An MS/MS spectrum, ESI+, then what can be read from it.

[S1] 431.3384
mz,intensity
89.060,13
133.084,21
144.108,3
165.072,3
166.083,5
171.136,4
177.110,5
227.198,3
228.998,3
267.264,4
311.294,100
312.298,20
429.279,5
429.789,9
Ion formula probably C24H47O6+. A better scan would help confirm this. Estimated probability 0.84. RT 8.0 min.
Annotated peaks: m/z 311.294 C20H39O2+

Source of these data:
Sample origin: Homo sapiens
Instrument: maXis impact HD
Preparation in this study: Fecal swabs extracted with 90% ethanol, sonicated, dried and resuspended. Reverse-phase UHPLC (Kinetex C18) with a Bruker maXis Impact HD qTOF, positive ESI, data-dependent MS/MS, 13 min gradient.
Material: stool (fecal swab)
Method: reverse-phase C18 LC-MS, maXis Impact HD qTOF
Extract: 90% ethanol-water
Data set: American Gut Phase 1 - Metabolomics
Keywords: human, stool, fecal, metabolome
